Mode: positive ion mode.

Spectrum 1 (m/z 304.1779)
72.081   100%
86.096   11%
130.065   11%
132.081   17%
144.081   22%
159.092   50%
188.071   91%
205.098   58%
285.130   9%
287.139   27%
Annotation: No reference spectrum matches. Formula: undetermined. Small ions: 159.092 C10H11N2+, 144.081 C10H10N+, 132.081 C9H10N+, 130.065 C9H8N+, 72.081 C4H10N+. Commonly read as 159.092 (tryptophan immonium), though other structures fit. Retention time: 106 s.

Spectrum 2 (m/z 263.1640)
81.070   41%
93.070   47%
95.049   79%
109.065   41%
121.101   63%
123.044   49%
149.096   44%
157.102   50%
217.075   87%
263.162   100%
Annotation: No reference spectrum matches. Formula: undetermined. Small ions: 157.102 C12H13+, 121.101 C9H13+, 109.065 C7H9O+, 93.070 C7H9+, 81.070 C6H9+. Retention time: 122 s.

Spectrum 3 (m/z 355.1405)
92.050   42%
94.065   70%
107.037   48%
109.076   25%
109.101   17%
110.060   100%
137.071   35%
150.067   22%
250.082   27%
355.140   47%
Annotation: Peaks explained: 110.060 C6H8NO+, 94.065 C6H8N+. C18H19N4O4+; most likely C18H18N4O4 as [M+H]+. No structure assigned. Confidence 0.87. Retention time: 144 s.

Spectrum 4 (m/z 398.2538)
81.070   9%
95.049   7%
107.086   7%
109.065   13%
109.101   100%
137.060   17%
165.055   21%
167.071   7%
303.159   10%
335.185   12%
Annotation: Ion formula probably C21H36NO6+. Confidence 0.59. Retention time: 161 s.

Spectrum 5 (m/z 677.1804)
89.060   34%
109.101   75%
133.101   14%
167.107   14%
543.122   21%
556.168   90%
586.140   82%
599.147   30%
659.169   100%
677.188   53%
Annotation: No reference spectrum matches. Ranked ion formulas (unconfirmed): C42H29O9+ (87% of fragment height); C34H33N2O11S+ (94% of fragment height). If right, neutral C42H28O9, [M+H]+. Precursor loses H2O to 659.169. Small ions: 133.101 C10H13+, 109.101 C8H13+, 89.060 C4H9O2+. Commonly read as 89.060 (polyethylene glycol unit), though other structures fit. Retention time: 196 s.

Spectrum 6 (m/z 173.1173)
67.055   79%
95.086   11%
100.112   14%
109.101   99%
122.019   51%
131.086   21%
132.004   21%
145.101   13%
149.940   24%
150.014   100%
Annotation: Fragment formulas: 109.101 C8H13+, 67.055 C5H7+. C9H17O3+; most likely C9H16O3 as [M+H]+. No structure assigned. Retention time: 206 s.

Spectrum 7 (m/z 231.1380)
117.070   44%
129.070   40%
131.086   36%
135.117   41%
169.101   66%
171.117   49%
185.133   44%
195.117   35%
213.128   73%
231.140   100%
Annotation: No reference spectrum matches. Formula: undetermined. Precursor loses H2O to 213.128, 2 H2O to 195.117, CH2O2 to 185.133, C2H4O2 to 171.117. Small ions: 171.117 C13H15+, 169.101 C13H13+, 135.117 C10H15+, 129.070 C10H9+, 117.070 C9H9+. Retention time: 212 s.

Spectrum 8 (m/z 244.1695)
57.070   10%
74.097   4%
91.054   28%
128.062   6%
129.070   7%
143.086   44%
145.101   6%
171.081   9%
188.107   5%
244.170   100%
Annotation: Tentatively Isobutylphendienamide, CC(C)CNC(=O)C=CC=CCc1ccccc1 (C16H21NO, [M+H]+). Confidence 0.63. Retention time: 230 s.
Possible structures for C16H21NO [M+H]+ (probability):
Isobutylphendienamide, CC(C)CNC(=O)C=CC=CCc1ccccc1: 0.63
other: 0.37

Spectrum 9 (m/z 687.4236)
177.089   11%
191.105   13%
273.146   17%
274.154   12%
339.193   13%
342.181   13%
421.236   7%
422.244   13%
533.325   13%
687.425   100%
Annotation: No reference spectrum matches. Formula: undetermined. Retention time: 236 s.

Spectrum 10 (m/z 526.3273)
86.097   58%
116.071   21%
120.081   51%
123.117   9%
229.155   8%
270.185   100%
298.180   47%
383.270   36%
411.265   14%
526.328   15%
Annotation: C30H44N3O5+; most likely C30H43N3O5 as [M+H]+. No structure assigned. Confidence 0.85. Retention time: 241 s.

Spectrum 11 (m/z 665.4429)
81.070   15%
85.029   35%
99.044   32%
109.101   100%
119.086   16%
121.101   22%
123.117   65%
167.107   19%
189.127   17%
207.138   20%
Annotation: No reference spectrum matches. Ranked ion formulas (unconfirmed): C41H61O7+ (100% of fragment height). Small ions: 123.117 C9H15+, 121.101 C9H13+, 119.086 C9H11+, 109.101 C8H13+, 85.029 C4H5O2+. Retention time: 246 s.

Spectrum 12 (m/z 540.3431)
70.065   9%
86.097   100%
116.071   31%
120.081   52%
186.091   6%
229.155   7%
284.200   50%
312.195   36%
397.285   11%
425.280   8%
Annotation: Ion formula probably C31H46N3O5+. Likely class: Carboxylic acids and derivatives. Confidence 0.70. Retention time: 253 s.

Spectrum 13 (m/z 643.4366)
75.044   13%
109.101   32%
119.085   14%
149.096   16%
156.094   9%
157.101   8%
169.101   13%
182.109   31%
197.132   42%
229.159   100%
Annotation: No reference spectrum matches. Ranked ion formulas (unconfirmed): C42H59O5+ (97% of fragment height). Small ions: 169.101 C13H13+, 157.101 C12H13+, 119.085 C9H11+, 109.101 C8H13+, 75.044 C3H7O2+. Retention time: 254 s.

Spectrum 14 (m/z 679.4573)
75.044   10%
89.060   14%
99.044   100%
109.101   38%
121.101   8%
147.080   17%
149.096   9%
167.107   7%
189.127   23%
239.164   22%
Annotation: Ion formula probably C42H63O7+. Another ion of the same compound would help confirm this. Confidence 0.87. Retention time: 262 s.

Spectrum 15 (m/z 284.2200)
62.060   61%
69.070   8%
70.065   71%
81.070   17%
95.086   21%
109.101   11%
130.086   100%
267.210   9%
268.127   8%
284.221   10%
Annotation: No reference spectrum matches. Ranked ion formulas (unconfirmed): C16H30NO3+ (86% of fragment height). Small ions: 81.070 C6H9+, 70.065 C4H8N+, 69.070 C5H9+, 62.060 C2H8NO+. Commonly read as 70.065 (proline immonium), though other structures fit. Retention time: 263 s.

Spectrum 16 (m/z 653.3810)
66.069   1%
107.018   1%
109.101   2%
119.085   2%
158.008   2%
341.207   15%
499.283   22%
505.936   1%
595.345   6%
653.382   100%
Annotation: Ion formula probably C40H54NaO6+. Confidence 0.51. Retention time: 284 s.

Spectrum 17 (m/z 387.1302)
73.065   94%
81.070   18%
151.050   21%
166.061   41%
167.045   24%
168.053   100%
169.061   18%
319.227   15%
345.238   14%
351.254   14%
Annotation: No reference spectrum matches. Formula: undetermined. Small ions: 169.061 C7H9N2O3+, 81.070 C6H9+, 73.065 C4H9O+. Retention time: 284 s.

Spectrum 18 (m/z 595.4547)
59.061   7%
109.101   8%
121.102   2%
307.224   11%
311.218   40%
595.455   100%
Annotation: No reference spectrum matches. Formula: undetermined. Small ions: 109.101 C8H13+, 59.061 C2H7N2+. Retention time: 300 s.

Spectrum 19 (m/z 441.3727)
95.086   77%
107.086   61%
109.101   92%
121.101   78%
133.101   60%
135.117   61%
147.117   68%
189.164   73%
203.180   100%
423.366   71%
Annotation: Ion formula probably C30H49O2+. A better scan would help confirm this. Confidence 0.85. Retention time: 306 s.

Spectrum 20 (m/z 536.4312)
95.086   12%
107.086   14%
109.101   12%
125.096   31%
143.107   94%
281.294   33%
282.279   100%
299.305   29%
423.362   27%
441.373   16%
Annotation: Ion formula probably C32H58NO5+. Confidence 0.57. Retention time: 307 s.

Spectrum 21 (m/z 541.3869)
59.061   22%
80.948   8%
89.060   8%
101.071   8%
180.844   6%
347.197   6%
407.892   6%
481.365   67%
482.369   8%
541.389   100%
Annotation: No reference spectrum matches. Formula: undetermined. Precursor loses C2H4O2 to 481.365. Small ions: 101.071 C4H9N2O+, 89.060 C4H9O2+, 59.061 C2H7N2+. Retention time: 307 s.

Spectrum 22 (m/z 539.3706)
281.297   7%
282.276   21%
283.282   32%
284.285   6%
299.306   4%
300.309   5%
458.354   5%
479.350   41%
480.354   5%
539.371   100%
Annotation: Ion formula probably C32H52NaO5+. Retention time: 317 s.

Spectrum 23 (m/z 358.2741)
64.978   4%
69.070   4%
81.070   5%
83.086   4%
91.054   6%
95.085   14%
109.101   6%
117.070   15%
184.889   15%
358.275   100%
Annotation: Ion formula probably C23H36NO2+. A better scan would help confirm this. Confidence 0.82. Retention time: 318 s.

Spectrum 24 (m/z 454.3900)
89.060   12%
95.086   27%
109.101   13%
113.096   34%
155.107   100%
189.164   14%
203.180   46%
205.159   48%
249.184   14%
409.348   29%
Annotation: Ion formula probably C27H52NO4+. A better scan would help confirm this. Confidence 0.57. Retention time: 329 s.

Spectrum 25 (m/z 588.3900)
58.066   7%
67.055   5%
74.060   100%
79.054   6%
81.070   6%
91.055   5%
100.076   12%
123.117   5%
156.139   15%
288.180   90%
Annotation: Ion formula probably C34H54NO7+. Confidence 0.76. Retention time: 338 s.

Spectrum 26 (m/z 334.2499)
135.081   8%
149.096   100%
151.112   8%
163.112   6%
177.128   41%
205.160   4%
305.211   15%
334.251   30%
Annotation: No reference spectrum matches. Ranked ion formulas (unconfirmed): C19H32N3O2+ (86% of fragment height). Small ions: 163.112 C11H15O+, 151.112 C10H15O+, 135.081 C9H11O+. Retention time: 354 s.

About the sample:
Source given for the study: environmental samples
Mass spectrometer: Q Exactive
Preparation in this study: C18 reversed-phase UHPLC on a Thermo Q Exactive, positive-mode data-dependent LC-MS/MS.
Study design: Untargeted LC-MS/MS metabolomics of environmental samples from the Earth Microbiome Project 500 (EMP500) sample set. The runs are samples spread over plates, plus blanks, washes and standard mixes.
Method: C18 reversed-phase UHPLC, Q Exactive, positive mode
Dataset: EMP 500 Metabolomics
